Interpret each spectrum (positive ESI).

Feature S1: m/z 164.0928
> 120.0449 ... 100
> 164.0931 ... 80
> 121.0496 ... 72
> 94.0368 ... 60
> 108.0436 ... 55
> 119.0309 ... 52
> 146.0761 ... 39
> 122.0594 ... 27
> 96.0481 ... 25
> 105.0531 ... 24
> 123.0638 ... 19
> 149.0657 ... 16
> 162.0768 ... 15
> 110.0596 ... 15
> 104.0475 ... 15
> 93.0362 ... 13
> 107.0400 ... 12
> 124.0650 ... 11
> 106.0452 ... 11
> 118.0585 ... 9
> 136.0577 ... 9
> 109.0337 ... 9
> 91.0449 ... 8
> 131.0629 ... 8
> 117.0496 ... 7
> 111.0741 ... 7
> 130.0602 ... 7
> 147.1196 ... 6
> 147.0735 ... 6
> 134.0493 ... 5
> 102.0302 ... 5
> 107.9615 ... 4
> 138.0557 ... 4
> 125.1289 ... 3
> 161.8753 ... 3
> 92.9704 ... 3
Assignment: Composition C7H10N5+; not identified further. Some main peaks are unassigned, so the spectrum may be mixed. Eluted at 121 s.

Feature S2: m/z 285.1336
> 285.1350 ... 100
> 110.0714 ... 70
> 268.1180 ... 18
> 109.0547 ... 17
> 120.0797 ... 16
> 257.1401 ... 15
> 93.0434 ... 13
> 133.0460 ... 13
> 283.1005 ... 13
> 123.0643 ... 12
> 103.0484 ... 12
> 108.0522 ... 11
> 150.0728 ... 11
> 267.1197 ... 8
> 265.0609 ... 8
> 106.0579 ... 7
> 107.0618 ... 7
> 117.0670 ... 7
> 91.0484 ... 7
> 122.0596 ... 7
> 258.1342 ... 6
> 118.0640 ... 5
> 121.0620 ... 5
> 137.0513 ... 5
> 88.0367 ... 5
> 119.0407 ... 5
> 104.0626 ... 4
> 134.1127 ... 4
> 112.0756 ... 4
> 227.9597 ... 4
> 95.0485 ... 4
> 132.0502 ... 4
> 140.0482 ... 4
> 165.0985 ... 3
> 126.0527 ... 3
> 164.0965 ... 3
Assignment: Neutral losses: H2O to 267.1197. Small ions: 103.0484 C3H7N2O2+. Eluted at 125 s.

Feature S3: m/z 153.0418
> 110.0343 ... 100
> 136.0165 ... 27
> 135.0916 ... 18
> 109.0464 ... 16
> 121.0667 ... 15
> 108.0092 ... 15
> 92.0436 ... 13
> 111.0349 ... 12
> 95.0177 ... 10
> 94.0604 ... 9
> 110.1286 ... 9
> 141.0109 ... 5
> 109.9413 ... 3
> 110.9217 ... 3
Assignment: C5H5N4O2+; most likely C5H4N4O2 as [M+H]+. No structure assigned. Eluted at 158 s.

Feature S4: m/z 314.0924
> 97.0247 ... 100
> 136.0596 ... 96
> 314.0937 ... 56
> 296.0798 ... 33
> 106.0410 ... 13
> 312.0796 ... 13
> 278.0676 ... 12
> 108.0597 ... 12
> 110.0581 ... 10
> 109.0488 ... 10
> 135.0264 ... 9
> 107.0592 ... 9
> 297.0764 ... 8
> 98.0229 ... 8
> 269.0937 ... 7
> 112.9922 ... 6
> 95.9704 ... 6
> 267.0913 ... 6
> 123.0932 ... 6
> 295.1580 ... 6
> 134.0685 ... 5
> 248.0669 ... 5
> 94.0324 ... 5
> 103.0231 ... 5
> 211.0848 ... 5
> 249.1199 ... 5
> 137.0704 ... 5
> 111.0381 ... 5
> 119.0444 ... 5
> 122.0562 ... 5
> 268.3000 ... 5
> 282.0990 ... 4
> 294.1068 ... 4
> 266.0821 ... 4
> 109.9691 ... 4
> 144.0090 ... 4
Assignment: Neutral losses: H2O to 296.0798, 2 H2O to 278.0676. Eluted at 159 s.

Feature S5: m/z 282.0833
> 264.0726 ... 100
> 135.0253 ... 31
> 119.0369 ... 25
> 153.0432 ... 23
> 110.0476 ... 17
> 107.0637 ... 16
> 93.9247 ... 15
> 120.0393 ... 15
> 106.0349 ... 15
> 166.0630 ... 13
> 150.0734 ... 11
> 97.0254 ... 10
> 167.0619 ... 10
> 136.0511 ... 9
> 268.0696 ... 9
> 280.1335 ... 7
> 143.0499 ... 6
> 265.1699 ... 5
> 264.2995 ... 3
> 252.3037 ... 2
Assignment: Neutral losses: H2O to 264.0726. Eluted at 162 s.

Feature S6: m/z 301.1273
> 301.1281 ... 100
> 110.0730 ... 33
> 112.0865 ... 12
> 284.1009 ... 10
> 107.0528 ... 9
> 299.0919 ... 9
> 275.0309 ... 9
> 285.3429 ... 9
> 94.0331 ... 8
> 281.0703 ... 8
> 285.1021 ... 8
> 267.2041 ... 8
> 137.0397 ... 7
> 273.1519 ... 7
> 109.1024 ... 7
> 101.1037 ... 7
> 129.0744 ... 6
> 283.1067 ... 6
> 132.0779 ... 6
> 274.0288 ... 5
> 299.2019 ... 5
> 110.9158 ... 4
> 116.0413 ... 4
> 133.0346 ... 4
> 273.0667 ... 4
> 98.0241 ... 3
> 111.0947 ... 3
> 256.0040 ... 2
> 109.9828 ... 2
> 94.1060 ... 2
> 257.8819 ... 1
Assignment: Neutral losses: NH3 to 284.1009. Small ions: 109.1024 C8H13+, 98.0241 C4H4NO2+. Eluted at 168 s.

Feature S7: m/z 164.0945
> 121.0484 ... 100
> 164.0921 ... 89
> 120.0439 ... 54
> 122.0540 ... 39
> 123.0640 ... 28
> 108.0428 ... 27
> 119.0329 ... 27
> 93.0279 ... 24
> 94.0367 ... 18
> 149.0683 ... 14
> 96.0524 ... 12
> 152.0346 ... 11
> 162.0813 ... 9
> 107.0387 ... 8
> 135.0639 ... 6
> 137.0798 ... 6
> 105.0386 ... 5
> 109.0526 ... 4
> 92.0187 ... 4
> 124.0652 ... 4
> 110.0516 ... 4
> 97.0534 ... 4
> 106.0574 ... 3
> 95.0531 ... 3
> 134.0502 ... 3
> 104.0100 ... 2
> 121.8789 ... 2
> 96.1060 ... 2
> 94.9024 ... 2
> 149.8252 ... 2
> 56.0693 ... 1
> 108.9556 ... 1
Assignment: Composition C7H10N5+; not identified further. This scan alone may not settle the call. Some main peaks are unassigned, so the spectrum may be mixed. Eluted at 187 s.

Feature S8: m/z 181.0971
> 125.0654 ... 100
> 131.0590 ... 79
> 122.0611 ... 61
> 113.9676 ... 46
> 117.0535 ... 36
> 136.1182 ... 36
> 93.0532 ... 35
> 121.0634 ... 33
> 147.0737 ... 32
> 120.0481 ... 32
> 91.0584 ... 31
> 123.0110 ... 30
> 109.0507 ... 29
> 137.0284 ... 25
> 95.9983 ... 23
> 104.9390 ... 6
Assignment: Unassigned. Eluted at 220 s.

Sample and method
Sample origin: Bacteria (unidentified marine isolate)
Instrument: micrOTOF-Q II
Study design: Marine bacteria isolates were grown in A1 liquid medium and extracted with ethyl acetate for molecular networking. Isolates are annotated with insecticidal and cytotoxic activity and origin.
Insecticidal activity class: C
Material: bacterial culture extract
Extract: ethyl acetate
Method: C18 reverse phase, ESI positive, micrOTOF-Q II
Medium: A1 liquid medium
Title: Dataset Creation from GNPS Molcular Networking
Accession: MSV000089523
